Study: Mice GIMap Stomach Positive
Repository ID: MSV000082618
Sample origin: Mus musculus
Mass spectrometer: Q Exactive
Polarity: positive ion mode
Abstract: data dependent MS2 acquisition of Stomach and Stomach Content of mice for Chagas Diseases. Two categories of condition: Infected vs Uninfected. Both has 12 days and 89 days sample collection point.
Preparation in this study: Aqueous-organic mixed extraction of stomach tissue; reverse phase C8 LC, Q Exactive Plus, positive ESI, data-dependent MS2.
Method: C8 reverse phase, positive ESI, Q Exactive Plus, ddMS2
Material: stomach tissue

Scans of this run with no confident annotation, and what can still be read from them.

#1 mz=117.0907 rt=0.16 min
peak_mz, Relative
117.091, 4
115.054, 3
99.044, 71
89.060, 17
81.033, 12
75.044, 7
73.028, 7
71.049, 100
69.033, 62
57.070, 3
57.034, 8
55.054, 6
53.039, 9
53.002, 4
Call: Composition C6H13O2+; not identified further. This scan alone may not settle the call.
Structure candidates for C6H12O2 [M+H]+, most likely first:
  32% hexanoate, CCCCCC(=O)O
  20% Butyl acetate, CCCCOC(C)=O
  10% 3-methyl-3-propyldioxetane, CCCC1(C)COO1
  38% other
Annotated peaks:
  117.091 = precursor
  89.060 = C4H9O2+ (C2H4 lost)
  75.044 = C3H7O2+ (C3H6 lost)
  73.028 = C3H5O2+ (C3H8 lost)
  71.049 = C4H7O+ (C2H6O lost)
  69.033 = C4H5O+ (C2H8O lost)
  57.034 = C3H5O+ (C3H8O lost)
  55.054 = C4H7+ (C2H6O2 lost)
  53.039 = C4H5+ (C2H8O2 lost)

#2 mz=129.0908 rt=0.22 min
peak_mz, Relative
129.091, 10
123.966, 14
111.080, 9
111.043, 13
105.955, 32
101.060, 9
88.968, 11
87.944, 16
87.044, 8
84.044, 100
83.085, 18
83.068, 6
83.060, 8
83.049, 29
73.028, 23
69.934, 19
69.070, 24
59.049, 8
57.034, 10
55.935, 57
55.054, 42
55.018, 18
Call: Composition C7H13O2+; not identified further.

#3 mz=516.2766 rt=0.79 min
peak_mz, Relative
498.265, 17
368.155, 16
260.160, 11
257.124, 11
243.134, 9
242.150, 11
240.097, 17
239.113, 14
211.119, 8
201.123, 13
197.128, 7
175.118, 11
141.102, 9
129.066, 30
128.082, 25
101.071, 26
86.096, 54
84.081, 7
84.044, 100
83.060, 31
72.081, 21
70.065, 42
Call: Small ions: 141.102 C7H13N2O+, 129.066 C5H9N2O2+, 128.082 C5H10N3O+, 101.071 C4H9N2O+, 86.096 C5H12N+, 84.081 C5H10N+, 84.044 C4H6NO+, 83.060 C4H7N2+, 72.081 C4H10N+, 70.065 C4H8N+. Possible markers: 86.096 (leucine or isoleucine immonium), 84.044 (glutamate or glutamine fragment), 70.065 (proline immonium).

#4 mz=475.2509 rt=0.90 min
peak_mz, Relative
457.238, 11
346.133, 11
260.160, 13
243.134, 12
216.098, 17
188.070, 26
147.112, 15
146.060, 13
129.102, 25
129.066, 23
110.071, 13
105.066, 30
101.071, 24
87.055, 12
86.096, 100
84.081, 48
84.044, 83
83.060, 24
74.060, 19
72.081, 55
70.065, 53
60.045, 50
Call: Likely formula C19H34N6O8 ([M+H]+, ion C19H35N6O8+). This scan alone may not settle the call.
Structure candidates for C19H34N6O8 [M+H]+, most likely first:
  13% CCC(C)C(NC(=O)C(N)CC(N)=O)C(=O)NC(CCC(N)=O)C(=O)NC(C(=O)O)C(C)O (in silico)
  87% other
Annotated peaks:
  260.160 = C11H22N3O4+
  243.134 = C11H19N2O4+
  216.098 = C8H14N3O4+
  188.070 = C11H10NO2+
  147.112 = C6H15N2O2+
  146.060 = C9H8NO+
  129.102 = C6H13N2O+
  129.066 = C5H9N2O2+
  110.071 = C5H8N3+
  105.066 = C3H9N2O2+
  101.071 = C4H9N2O+
  87.055 = C3H7N2O+
  86.096 = C5H12N+
  84.081 = C5H10N+
  84.044 = C4H6NO+
  83.060 = C4H7N2+
  74.060 = C3H8NO+
  72.081 = C4H10N+
  70.065 = C4H8N+
  60.045 = C2H6NO+

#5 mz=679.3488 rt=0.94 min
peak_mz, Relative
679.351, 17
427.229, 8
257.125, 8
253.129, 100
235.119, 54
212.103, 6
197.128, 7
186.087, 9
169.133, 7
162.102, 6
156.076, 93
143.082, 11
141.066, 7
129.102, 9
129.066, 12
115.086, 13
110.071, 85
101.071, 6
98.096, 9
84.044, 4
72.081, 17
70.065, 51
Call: Ion formula probably C29H47N10O9+.
Annotated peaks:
  679.351 = precursor
  427.229 = C18H31N6O6+
  253.129 = C11H17N4O3+
  235.119 = C11H15N4O2+
  212.103 = C9H14N3O3+
  197.128 = C10H17N2O2+
  186.087 = C7H12N3O3+
  169.133 = C9H17N2O+
  162.102 = C9H12N3+
  156.076 = C6H10N3O2+
  143.082 = C6H11N2O2+
  141.066 = C6H9N2O2+
  129.102 = C6H13N2O+
  129.066 = C5H9N2O2+
  115.086 = C5H11N2O+
  110.071 = C5H8N3+
  101.071 = C4H9N2O+
  98.096 = C6H12N+
  72.081 = C4H10N+
  70.065 = C4H8N+

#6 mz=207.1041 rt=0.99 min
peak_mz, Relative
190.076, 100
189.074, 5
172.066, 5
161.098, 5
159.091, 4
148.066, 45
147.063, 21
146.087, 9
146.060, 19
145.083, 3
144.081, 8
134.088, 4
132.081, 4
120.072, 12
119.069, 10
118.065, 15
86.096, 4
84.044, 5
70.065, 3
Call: Unknown.

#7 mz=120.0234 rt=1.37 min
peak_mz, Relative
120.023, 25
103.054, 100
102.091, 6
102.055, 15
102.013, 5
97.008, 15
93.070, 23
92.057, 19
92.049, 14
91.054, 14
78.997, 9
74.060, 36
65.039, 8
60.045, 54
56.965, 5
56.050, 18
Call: Small ions: 60.045 C2H6NO+.

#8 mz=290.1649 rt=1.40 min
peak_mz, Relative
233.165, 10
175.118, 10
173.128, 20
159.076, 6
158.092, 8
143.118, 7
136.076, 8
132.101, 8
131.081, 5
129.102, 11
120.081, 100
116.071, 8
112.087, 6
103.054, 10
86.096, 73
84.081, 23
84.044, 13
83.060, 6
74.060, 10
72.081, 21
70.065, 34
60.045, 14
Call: Small ions: 173.128 C8H17N2O2+, 158.092 C6H12N3O2+, 143.118 C7H15N2O+, 131.081 C5H11N2O2+, 129.102 C6H13N2O+, 120.081 C8H10N+, 112.087 C5H10N3+, 103.054 C8H7+, 86.096 C5H12N+, 84.081 C5H10N+, 84.044 C4H6NO+, 83.060 C4H7N2+, 74.060 C3H8NO+, 72.081 C4H10N+, 70.065 C4H8N+, 60.045 C2H6NO+. Possible markers: 120.081 (phenylalanine immonium), 86.096 (leucine or isoleucine immonium), 84.081 (lysine or pipecolate immonium). Formula candidates: C19H20N3+ (score 0.13, explains 52%).

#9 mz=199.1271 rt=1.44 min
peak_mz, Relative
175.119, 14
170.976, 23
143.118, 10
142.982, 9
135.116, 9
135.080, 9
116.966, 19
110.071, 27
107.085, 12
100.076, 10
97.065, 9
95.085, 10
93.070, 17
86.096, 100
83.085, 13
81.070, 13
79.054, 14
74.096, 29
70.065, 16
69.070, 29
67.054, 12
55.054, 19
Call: Small ions: 135.116 C10H15+, 107.085 C8H11+, 95.085 C7H11+, 93.070 C7H9+, 86.096 C5H12N+, 83.085 C6H11+, 81.070 C6H9+, 79.054 C6H7+, 74.096 C4H12N+, 70.065 C4H8N+, 69.070 C5H9+, 67.054 C5H7+, 55.054 C4H7+. Possible markers: 86.096 (leucine or isoleucine immonium), 70.065 (proline immonium).

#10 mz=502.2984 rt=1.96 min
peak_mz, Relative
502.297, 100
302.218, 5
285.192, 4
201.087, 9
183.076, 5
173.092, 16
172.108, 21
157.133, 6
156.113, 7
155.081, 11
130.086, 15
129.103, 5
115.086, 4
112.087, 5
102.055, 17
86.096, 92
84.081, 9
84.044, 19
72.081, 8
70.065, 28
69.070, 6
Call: Small ions: 173.092 C7H13N2O3+, 172.108 C7H14N3O2+, 157.133 C8H17N2O+, 156.113 C7H14N3O+, 155.081 C7H11N2O2+, 130.086 C6H12NO2+, 112.087 C5H10N3+, 102.055 C4H8NO2+, 86.096 C5H12N+, 84.081 C5H10N+, 84.044 C4H6NO+, 72.081 C4H10N+, 70.065 C4H8N+, 69.070 C5H9+. Possible markers: 86.096 (leucine or isoleucine immonium), 84.044 (glutamate or glutamine fragment), 70.065 (proline immonium).

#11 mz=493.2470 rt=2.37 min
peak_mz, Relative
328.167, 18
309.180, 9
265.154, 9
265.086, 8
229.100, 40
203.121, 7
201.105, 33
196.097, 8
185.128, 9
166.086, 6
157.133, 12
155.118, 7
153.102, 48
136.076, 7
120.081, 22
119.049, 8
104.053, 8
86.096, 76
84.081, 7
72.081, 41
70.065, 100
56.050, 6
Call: Likely formula C24H36N4O5S ([M+H]+, ion C24H37N4O5S+).
Annotated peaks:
  309.180 = C16H25N2O4+
  265.154 = C14H21N2O3+
  265.086 = C17H13O3+
  203.121 = C9H19N2OS+
  201.105 = C9H17N2OS+
  196.097 = C10H14NO3+
  185.128 = C9H17N2O2+
  166.086 = C9H12NO2+
  157.133 = C8H17N2O+
  155.118 = C8H15N2O+
  153.102 = C8H13N2O+
  136.076 = C8H10NO+
  120.081 = C8H10N+
  119.049 = C8H7O+
  104.053 = C4H10NS+
  86.096 = C5H12N+
  84.081 = C5H10N+
  72.081 = C4H10N+
  70.065 = C4H8N+
  56.050 = C3H6N+

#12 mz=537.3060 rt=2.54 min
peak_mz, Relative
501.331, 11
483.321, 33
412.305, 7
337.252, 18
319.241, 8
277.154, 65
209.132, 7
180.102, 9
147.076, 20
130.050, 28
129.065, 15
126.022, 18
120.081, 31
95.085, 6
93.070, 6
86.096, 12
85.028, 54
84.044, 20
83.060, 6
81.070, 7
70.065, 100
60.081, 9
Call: Likely formula C30H40N4O5 ([M+H]+, ion C30H41N4O5+). This scan alone may not settle the call.
Annotated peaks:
  337.252 = C24H33O+
  319.241 = C24H31+
  277.154 = C15H21N2O3+
  209.132 = C16H17+
  180.102 = C10H14NO2+
  147.076 = C5H11N2O3+
  130.050 = C5H8NO3+
  129.065 = C5H9N2O2+
  120.081 = C8H10N+
  95.085 = C7H11+
  93.070 = C7H9+
  86.096 = C5H12N+
  85.028 = C4H5O2+
  84.044 = C4H6NO+
  83.060 = C4H7N2+
  81.070 = C6H9+
  70.065 = C4H8N+
  60.081 = C3H10N+

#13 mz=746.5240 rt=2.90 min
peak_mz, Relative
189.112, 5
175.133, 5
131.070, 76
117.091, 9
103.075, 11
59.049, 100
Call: Ion formula probably C36H76NO14+.
Annotated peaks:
  189.112 = C9H17O4+
  175.133 = C9H19O3+
  131.070 = C6H11O3+
  117.091 = C6H13O2+
  103.075 = C5H11O2+
  59.049 = C3H7O+

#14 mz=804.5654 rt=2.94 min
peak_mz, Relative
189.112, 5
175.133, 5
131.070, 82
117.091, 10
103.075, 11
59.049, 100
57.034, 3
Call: Ion formula probably C39H82NO15+.
Structure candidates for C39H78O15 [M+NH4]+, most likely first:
  11% CC(O)COC(C)COC(C)COC(C)COC(C)COC(C)COC(C)COC(C)COC(C)COC(C)COC(C)COC(C)COC(C)C(=O)O (in silico)
  6% CC(O)COC(C)COC(C)COC(C)COC(C)COC(C)COC(C)COC(C)COC(C)COC(C)COC(C)COC(C)COCCC(=O)O
  83% other
Annotated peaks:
  189.112 = C9H17O4+
  175.133 = C9H19O3+
  131.070 = C6H11O3+
  117.091 = C6H13O2+
  103.075 = C5H11O2+
  59.049 = C3H7O+

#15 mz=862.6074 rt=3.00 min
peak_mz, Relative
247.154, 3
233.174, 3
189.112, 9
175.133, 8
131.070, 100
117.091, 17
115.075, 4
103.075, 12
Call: Ion formula probably C42H88NO16+.
Structure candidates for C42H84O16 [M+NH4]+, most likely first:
  8% CC(O)COC(C)COC(C)COC(C)COC(C)COC(C)COC(C)COC(C)COC(C)COC(C)COC(C)COC(C)COC(C)COC(C)C(=O)O (in silico)
  5% CC(O)COC(C)COC(C)COC(C)COC(C)COC(C)COC(C)COC(C)COC(C)COC(C)COC(C)COC(C)COC(C)COCCC(=O)O
  87% other
Annotated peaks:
  189.112 = C9H17O4+
  175.133 = C9H19O3+
  131.070 = C6H11O3+
  117.091 = C6H13O2+
  103.075 = C5H11O2+
